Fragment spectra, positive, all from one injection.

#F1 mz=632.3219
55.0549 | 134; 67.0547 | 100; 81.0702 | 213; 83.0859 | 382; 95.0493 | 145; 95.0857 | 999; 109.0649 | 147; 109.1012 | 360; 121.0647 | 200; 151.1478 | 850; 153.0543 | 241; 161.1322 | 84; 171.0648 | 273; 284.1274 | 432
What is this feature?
Fragments with one fitting formula: 161.1322 C12H17+, 151.1478 C11H19+, 109.1012 C8H13+, 109.0649 C7H9O+, 95.0857 C7H11+, 95.0493 C6H7O+, 83.0859 C6H11+, 81.0702 C6H9+, 67.0547 C5H7+, 55.0549 C4H7+. tR 5.7 min.

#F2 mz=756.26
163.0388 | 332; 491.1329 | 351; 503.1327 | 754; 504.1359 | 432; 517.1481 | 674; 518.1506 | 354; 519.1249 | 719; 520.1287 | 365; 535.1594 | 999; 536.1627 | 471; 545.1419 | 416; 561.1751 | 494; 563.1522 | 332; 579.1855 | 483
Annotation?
Unassigned. tR 5.7 min.

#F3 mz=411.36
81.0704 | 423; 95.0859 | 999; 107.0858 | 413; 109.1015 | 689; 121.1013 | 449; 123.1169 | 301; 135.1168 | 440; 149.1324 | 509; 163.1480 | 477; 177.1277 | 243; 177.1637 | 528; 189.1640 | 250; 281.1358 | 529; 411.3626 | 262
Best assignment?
Fragments with one fitting formula: 163.1480 C12H19+, 149.1324 C11H17+, 135.1168 C10H15+, 123.1169 C9H15+, 109.1015 C8H13+, 107.0858 C8H11+, 95.0859 C7H11+, 81.0704 C6H9+. tR 6.0 min.

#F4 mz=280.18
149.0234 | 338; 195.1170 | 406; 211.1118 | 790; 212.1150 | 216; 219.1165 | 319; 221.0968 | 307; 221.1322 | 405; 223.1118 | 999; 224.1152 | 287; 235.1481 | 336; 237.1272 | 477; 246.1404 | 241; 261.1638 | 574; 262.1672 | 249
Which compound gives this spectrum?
No confident match or formula. tR 6.1 min.

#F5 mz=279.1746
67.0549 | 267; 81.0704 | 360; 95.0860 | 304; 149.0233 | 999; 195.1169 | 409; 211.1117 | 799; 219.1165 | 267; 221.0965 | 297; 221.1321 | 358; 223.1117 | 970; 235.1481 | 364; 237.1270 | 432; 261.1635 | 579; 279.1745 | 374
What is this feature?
Fragments with one fitting formula: 95.0860 C7H11+, 81.0704 C6H9+, 67.0549 C5H7+. tR 6.1 min.

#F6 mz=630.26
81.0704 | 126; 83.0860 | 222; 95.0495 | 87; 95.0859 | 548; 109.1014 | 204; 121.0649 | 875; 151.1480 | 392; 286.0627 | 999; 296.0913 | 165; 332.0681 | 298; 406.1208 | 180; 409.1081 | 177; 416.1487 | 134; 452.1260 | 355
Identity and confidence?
Fragments with one fitting formula: 151.1480 C11H19+, 121.0649 C8H9O+, 109.1014 C8H13+, 95.0859 C7H11+, 95.0495 C6H7O+, 83.0860 C6H11+, 81.0704 C6H9+. tR 6.3 min.

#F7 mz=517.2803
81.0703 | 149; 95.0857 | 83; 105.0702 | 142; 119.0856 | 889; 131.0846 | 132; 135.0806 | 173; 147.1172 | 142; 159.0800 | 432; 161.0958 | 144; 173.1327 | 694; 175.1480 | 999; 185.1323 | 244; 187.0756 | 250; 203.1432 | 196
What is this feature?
Fragments with one fitting formula: 173.1327 C13H17+, 147.1172 C11H15+, 135.0806 C9H11O+, 119.0856 C9H11+, 105.0702 C8H9+, 95.0857 C7H11+, 81.0703 C6H9+. tR 5.6 min.

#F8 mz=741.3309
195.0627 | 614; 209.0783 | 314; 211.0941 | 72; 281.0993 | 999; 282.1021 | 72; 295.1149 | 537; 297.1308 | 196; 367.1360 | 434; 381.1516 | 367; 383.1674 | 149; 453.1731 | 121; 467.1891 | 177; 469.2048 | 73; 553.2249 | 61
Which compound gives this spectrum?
No annotation. tR 6.3 min.

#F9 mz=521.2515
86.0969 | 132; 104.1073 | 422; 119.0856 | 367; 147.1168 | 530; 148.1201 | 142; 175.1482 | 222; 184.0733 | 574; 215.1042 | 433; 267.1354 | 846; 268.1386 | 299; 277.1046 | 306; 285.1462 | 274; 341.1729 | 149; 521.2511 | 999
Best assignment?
Fragments with one fitting formula: 147.1168 C11H15+, 119.0856 C9H11+, 104.1073 C5H14NO+, 86.0969 C5H12N+. Often a marker: 104.1073 (choline); isomers are possible. tR 6.3 min.

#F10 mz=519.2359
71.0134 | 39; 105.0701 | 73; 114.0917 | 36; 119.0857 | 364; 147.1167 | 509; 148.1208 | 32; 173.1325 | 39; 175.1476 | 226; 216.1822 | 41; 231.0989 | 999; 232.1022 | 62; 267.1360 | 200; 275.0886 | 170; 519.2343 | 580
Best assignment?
Fragments with one fitting formula: 147.1167 C11H15+, 119.0857 C9H11+, 105.0701 C8H9+. tR 6.2 min.

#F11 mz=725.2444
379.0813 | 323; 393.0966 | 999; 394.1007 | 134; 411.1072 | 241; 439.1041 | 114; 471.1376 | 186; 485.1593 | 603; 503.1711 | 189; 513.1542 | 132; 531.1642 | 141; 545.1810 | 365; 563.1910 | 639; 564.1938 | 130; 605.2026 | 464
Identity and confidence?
Unknown. tR 5.8 min.

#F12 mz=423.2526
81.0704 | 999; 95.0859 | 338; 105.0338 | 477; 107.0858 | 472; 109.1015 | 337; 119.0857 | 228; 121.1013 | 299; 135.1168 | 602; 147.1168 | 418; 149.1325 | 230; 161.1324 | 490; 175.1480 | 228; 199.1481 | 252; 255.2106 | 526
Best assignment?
Fragments with one fitting formula: 161.1324 C12H17+, 149.1325 C11H17+, 147.1168 C11H15+, 135.1168 C10H15+, 119.0857 C9H11+, 109.1015 C8H13+, 107.0858 C8H11+, 95.0859 C7H11+, 81.0704 C6H9+. tR 6.2 min.

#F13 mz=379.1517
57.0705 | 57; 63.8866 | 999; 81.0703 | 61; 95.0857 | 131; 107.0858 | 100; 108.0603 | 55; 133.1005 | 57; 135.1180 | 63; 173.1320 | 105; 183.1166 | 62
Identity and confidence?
Fragments with one fitting formula: 173.1320 C13H17+, 107.0858 C8H11+, 95.0857 C7H11+, 81.0703 C6H9+, 57.0705 C4H9+. tR 5.7 min.

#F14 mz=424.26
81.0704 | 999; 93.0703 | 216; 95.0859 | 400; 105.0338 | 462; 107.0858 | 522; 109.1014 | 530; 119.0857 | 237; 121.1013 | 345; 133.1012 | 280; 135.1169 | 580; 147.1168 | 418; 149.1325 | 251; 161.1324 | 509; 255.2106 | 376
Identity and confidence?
Fragments with one fitting formula: 161.1324 C12H17+, 149.1325 C11H17+, 147.1168 C11H15+, 135.1169 C10H15+, 133.1012 C10H13+, 119.0857 C9H11+, 109.1014 C8H13+, 107.0858 C8H11+, 95.0859 C7H11+, 93.0703 C7H9+, 81.0704 C6H9+. tR 6.2 min.

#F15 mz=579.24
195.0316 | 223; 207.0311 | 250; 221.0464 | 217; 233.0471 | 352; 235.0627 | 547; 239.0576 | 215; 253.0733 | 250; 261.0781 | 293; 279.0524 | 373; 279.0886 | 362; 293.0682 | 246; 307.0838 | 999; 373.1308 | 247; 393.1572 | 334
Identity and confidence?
No confident match or formula. tR 6.2 min.

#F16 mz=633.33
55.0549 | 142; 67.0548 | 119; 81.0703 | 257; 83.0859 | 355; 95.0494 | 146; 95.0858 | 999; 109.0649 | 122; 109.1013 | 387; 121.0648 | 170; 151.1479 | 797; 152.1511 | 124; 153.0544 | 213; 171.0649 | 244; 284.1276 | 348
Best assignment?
Fragments with one fitting formula: 151.1479 C11H19+, 121.0648 C8H9O+, 109.1013 C8H13+, 109.0649 C7H9O+, 95.0858 C7H11+, 95.0494 C6H7O+, 83.0859 C6H11+, 81.0703 C6H9+, 67.0548 C5H7+, 55.0549 C4H7+. tR 5.7 min.

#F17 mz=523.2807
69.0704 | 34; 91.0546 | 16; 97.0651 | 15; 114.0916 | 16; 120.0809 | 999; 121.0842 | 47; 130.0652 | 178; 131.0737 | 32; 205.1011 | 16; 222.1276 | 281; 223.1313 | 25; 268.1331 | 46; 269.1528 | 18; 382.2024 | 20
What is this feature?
Fragments with one fitting formula: 130.0652 C9H8N+, 120.0809 C8H10N+. Often a marker: 130.0652 (indole methylene), 120.0809 (phenylalanine immonium); isomers are possible. tR 6.0 min.

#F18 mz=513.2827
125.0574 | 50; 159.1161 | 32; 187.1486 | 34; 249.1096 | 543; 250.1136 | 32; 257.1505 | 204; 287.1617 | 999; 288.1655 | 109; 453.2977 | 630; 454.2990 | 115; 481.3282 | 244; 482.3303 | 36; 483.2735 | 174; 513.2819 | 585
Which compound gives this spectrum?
No annotation. tR 5.8 min.

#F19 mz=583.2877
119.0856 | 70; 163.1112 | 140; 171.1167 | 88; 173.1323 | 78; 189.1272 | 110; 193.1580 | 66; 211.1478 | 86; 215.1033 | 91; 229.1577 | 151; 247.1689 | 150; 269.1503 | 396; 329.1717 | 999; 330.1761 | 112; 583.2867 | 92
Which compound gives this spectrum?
Fragments with one fitting formula: 173.1323 C13H17+, 171.1167 C13H15+, 119.0856 C9H11+. tR 5.7 min.

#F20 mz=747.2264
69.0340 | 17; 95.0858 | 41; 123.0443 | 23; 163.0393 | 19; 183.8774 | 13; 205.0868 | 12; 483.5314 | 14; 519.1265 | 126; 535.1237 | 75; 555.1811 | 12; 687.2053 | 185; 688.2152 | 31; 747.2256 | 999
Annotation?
Fragments with one fitting formula: 123.0443 C7H7O2+, 95.0858 C7H11+, 69.0340 C4H5O+. tR 6.2 min.

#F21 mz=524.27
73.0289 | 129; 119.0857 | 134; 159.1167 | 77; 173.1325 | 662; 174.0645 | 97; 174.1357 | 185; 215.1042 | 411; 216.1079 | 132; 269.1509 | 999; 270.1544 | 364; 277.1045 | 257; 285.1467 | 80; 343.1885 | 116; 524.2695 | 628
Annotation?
Fragments with one fitting formula: 173.1325 C13H17+, 159.1167 C12H15+, 119.0857 C9H11+, 73.0289 C3H5O2+. tR 5.8 min.

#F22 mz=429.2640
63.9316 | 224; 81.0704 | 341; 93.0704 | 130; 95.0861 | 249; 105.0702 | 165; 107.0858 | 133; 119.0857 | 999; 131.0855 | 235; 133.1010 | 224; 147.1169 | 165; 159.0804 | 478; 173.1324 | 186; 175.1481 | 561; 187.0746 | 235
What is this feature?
Fragments with one fitting formula: 173.1324 C13H17+, 147.1169 C11H15+, 133.1010 C10H13+, 131.0855 C10H11+, 119.0857 C9H11+, 107.0858 C8H11+, 105.0702 C8H9+, 95.0861 C7H11+, 93.0704 C7H9+, 81.0704 C6H9+. tR 5.6 min.

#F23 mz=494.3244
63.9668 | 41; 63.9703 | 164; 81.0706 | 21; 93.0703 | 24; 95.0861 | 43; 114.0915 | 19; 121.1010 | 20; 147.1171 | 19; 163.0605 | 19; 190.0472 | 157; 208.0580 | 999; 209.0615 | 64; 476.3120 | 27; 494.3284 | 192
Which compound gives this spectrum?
No confident match or formula. tR 6.2 min.

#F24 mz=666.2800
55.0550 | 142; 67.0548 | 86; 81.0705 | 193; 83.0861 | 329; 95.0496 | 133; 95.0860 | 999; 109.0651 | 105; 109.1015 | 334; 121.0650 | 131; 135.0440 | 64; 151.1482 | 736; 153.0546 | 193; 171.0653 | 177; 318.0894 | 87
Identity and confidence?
Fragments with one fitting formula: 153.0546 C8H9O3+, 151.1482 C11H19+, 121.0650 C8H9O+, 109.1015 C8H13+, 109.0651 C7H9O+, 95.0860 C7H11+, 95.0496 C6H7O+, 83.0861 C6H11+, 81.0705 C6H9+, 67.0548 C5H7+, 55.0550 C4H7+. tR 6.1 min.

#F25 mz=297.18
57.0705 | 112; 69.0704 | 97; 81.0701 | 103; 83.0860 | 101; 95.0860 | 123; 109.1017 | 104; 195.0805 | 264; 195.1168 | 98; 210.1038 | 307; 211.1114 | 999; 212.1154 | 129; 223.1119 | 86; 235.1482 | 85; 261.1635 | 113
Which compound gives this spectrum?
Fragments with one fitting formula: 109.1017 C8H13+, 95.0860 C7H11+, 83.0860 C6H11+, 81.0701 C6H9+, 69.0704 C5H9+, 57.0705 C4H9+. tR 6.1 min.

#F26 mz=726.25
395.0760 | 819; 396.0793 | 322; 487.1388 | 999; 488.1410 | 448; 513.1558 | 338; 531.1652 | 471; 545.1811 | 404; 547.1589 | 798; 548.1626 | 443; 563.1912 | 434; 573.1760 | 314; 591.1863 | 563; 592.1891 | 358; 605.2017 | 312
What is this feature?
Tentative composition C37H41O15+. The selected precursor is its M+1 isotope peak. tR 6.2 min.

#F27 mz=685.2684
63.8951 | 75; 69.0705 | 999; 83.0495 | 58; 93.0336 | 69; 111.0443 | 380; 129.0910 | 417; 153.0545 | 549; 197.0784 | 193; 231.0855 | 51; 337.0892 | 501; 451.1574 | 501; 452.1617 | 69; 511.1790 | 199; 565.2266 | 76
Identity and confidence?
Fragments with one fitting formula: 129.0910 C7H13O2+, 111.0443 C6H7O2+, 93.0336 C6H5O+, 83.0495 C5H7O+, 69.0705 C5H9+. tR 6.0 min.

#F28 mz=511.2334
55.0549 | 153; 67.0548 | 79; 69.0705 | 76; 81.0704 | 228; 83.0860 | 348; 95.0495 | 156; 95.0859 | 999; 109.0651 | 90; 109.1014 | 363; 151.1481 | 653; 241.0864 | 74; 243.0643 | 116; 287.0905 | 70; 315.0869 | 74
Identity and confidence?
Fragments with one fitting formula: 151.1481 C11H19+, 109.1014 C8H13+, 109.0651 C7H9O+, 95.0859 C7H11+, 95.0495 C6H7O+, 83.0860 C6H11+, 81.0704 C6H9+, 69.0705 C5H9+, 67.0548 C5H7+, 55.0549 C4H7+. tR 6.1 min.

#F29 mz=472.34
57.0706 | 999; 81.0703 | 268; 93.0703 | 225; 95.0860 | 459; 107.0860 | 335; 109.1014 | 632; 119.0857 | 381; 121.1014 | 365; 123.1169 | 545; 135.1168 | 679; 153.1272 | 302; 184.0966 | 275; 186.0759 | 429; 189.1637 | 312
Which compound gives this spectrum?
Fragments with one fitting formula: 135.1168 C10H15+, 123.1169 C9H15+, 119.0857 C9H11+, 109.1014 C8H13+, 107.0860 C8H11+, 95.0860 C7H11+, 93.0703 C7H9+, 81.0703 C6H9+, 57.0706 C4H9+. tR 6.1 min.

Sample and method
Species: Euphorbiaceae
MS platform: Q-Exactive Plus
Preparation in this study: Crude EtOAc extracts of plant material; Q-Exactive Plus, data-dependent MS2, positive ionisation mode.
Extract: ethyl acetate
Material: plant crude extract
Setting: New Caledonia
Method: Q-Exactive Plus, ddMS2, positive mode
Study: New Caledonian Euphorbiaceae part1
